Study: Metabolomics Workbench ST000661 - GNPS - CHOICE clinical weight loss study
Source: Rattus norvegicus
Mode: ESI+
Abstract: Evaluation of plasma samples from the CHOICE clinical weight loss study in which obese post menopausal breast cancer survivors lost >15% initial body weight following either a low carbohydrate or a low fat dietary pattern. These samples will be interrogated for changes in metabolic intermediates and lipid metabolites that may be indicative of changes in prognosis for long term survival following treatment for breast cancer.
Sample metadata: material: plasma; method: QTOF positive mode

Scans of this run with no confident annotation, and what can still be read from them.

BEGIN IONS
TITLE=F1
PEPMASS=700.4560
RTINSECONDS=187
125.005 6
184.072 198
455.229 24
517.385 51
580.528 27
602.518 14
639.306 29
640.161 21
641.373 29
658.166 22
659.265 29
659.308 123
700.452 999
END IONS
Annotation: Best ion formula, uncertain: C35H68NNaO9P+. This ion alone may not settle the call.

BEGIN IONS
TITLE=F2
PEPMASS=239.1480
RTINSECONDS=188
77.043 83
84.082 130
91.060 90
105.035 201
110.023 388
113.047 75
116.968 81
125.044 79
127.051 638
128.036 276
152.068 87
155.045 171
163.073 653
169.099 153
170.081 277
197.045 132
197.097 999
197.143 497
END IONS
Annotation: Small ions: 110.023 C5H4NO2+.

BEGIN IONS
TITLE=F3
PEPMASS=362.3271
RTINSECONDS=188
57.073 55
71.089 44
95.087 38
253.253 258 C17H33O+
271.263 64 C17H35O2+ loss of C3H9NO2
327.290 999 C20H39O3+ loss of H2O + NH3
345.301 552 C20H41O4+ loss of NH3
362.328 81 precursor
END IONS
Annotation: Probably MG 17:0, C20H40O4, as [M+NH4]+.

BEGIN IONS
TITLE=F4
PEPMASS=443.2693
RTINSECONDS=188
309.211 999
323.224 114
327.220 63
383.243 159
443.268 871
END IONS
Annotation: Ranked ion formulas (unconfirmed): C29H35N2O2+ 0.56. If right, neutral C29H34N2O2, [M+H]+.

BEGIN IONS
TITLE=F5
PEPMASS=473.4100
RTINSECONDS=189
116.967 25
162.093 23
189.102 108 C11H13N2O+
195.036 42
237.078 19
279.093 12
279.112 10
309.213 36
310.233 16
420.234 15
430.330 111
430.363 13
455.401 314 C30H51N2O+ loss of H2O
456.313 13
456.341 20
456.367 13
471.905 52
473.411 999 precursor
END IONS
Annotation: Best ion formula, uncertain: C30H53N2O2+.

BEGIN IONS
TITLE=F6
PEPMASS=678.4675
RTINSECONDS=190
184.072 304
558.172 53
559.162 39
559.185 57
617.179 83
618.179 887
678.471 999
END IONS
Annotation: Best ion formula, uncertain: C35H69NO9P+.

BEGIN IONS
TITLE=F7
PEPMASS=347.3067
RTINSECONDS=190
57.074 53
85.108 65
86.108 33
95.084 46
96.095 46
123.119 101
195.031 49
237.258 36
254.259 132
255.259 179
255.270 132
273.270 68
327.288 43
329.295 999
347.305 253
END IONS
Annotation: Ranked ion formulas (unconfirmed): C22H39N2O+ 0.56. If right, neutral C22H38N2O, [M+H]+.

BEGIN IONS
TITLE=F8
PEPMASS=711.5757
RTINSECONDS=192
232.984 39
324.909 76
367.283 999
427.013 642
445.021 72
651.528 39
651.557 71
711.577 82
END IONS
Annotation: Best ion formula, uncertain: C40H80NaO8+.

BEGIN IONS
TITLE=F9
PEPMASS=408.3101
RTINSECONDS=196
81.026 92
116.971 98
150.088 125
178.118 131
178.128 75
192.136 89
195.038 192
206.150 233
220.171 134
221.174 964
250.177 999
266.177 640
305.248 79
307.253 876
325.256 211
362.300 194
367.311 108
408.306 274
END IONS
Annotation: Best ion formula, uncertain: C24H42NO4+. This scan alone may not settle the call.

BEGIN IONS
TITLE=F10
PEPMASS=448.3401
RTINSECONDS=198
116.970 76
161.058 45 C8H10NaO2+
184.072 159
192.100 171 C9H15NNaO2+
195.040 197
207.041 76
224.076 211
253.088 84
384.324 115 C24H43NNaO+ loss of CH2O2 + H2O
404.372 142
412.308 131
412.325 501
412.342 119
430.330 999 C25H45NNaO3+ loss of H2O
448.343 852 precursor
END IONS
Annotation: Best ion formula, uncertain: C25H47NNaO4+.

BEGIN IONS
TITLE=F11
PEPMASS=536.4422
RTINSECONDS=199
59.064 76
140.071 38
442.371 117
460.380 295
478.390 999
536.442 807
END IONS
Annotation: Ranked ion formulas (unconfirmed): C31H58N3O4+ 0.18.

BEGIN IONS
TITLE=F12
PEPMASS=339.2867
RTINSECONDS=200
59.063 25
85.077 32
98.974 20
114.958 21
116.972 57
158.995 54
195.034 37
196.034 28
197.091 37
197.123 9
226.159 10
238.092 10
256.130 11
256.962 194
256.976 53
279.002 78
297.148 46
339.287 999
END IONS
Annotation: Composition C19H40NaO3+; not identified further. This ion alone may not settle the call.

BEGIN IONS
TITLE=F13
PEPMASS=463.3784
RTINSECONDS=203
84.084 36
165.051 43
165.095 43
167.074 36
177.090 271 C11H13O2+
181.088 34
195.036 63
333.253 51
389.304 33
399.362 248 C28H47O+ loss of CH2O2 + H2O
403.356 189 C27H47O2+ loss of C2H4O2
409.344 34
417.371 115 C28H49O2+ loss of CH2O2
427.356 154 C29H47O2+ loss of 2 H2O
427.374 46
445.369 958 C29H49O3+ loss of H2O
463.378 999 precursor
END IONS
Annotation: C29H51O4+; most likely C29H50O4 as [M+H]+. No structure assigned.
Candidates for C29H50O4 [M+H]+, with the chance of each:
CC1=C(C)C(=O)C2(CCC(C)(O)CCCC(C)CCCC(C)CCCC(C)C)OC2(C)C1=O, p=0.12
Alpha-Tocospiro A, CC(=O)C1(O)C(C)=C(C)C(=O)C12CCC(C)(CCCC(C)CCCC(C)CCCC(C)C)O2, p=0.11
CC1=C(CCC(C)(O)CCCC(C)CCCC(C)CCCC(C)C)C(=O)C2(C)OC2(C)C1=O, p=0.11
CC(=O)C12OC(C)(CCCC(C)CCCC(C)CCCC(C)C)CCC1(O)C(=O)C(C)=C2C, p=0.05
CC1=C2CCC(C)(CCCC(C)CCCC(C)CCCC(C)C)OC23OC3(C)C(C)(O)C1=O, p=0.03
something else, p=0.58

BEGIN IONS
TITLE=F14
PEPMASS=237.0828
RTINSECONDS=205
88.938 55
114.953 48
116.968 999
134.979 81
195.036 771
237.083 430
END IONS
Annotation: Likely calcium adduct ion: CaC8H21O3S+.

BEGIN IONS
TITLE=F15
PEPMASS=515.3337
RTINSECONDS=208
237.083 16
389.306 35 C25H41O3+
453.334 124 C28H46NaO3+ loss of CH2O3
455.327 60
471.346 533 C28H48NaO4+ loss of CO2
515.336 999 precursor
END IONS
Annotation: Best ion formula, uncertain: C29H48NaO6+.

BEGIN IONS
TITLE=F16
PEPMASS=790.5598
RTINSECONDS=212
184.073 176 C5H15NO4P+
690.472 6
772.550 188 C42H79NO9P+ loss of H2O
788.051 7
790.560 999 precursor
END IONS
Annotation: Best ion formula, uncertain: C42H81NO10P+. Likely class: Glycerophospholipids.

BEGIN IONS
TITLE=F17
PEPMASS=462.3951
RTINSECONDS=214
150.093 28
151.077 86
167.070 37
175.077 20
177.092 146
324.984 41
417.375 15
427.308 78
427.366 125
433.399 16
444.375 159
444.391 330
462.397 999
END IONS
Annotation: Best ion formula, uncertain: C29H52NO3+. This scan alone may not settle the call.

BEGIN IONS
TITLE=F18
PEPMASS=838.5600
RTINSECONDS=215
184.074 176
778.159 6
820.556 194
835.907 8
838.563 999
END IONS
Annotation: Best ion formula, uncertain: C46H81NO10P+. This scan alone may not settle the call.

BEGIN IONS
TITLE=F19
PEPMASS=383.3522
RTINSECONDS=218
59.062 27
67.058 57
81.072 125
109.102 768 C8H13+
127.117 78
299.164 160
383.353 999 precursor
END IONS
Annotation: Composition C24H47O3+; not identified further. This scan alone may not settle the call.

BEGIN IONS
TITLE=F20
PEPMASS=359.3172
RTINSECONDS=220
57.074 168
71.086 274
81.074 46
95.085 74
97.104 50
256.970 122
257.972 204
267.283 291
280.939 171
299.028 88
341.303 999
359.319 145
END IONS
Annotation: Best ion formula, uncertain: C21H43O4+.

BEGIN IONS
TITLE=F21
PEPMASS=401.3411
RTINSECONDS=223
95.087 8
97.067 12
119.087 8
133.101 8 C10H13+
135.118 7
149.096 12 C10H13O+
159.117 11 C12H15+
175.109 11
177.128 34 C12H17O+
253.197 12
257.191 13 C18H25O+
271.205 9 C19H27O+
289.067 8
325.292 8
341.094 8
365.322 40 C27H41+ loss of 2 H2O
383.331 164 C27H43O+ loss of H2O
401.341 999 precursor
END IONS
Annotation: Likely 7-alpha-hydroxy-4-cholesten-3-one, CC(C)CCCC(C)C1CCC2C3C(O)CC4=CC(=O)CCC4(C)C3CCC12C or a close isomer (C27H44O2, [M+H]+).
Candidates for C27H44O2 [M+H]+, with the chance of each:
7-alpha-hydroxy-4-cholesten-3-one, CC(C)CCCC(C)C1CCC2C3C(O)CC4=CC(=O)CCC4(C)C3CCC12C, p=0.40
CC(C)CCCC(C)C1CCC2C3C(O)CC4=CCC(=O)CC4(C)C3CCC12C, p=0.12
CC(C)CCCC(C)C1CC(O)C2C3CC=C4CC(=O)CCC4(C)C3CCC12C, p=0.10
7-Dehydrocholesterol 5,6-oxide, CC(C)CCCC(C)C1CCC2C3=CC4OC45CC(O)CCC5(C)C3CCC21C, p=0.06
CC(C)CCCC(C)C1CC(O)C2C3=CC(=O)C4CCCCC4(C)C3CCC12C, p=0.05
something else, p=0.27

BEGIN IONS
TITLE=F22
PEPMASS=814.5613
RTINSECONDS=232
184.073 159 C5H15NO4P+
674.445 15
714.474 10 C38H69NO9P+
778.530 8
796.548 115 C44H79NO9P+ loss of H2O
811.963 7
814.558 999 precursor
END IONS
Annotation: C44H81NO10P+; most likely C44H80NO10P as [M+H]+. No structure assigned.

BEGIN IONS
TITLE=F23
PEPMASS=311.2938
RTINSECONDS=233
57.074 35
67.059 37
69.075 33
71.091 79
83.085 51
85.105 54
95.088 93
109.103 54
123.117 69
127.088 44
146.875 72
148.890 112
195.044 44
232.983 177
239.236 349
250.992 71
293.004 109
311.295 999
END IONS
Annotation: Composition C20H39O2+; not identified further. This scan alone may not settle the call.

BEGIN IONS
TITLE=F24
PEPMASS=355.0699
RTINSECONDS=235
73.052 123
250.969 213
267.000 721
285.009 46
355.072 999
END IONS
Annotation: Likely siloxane background ion.

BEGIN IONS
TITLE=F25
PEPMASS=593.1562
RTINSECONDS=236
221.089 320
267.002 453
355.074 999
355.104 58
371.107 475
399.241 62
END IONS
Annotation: Likely siloxane background ion. This scan alone may not settle the call.
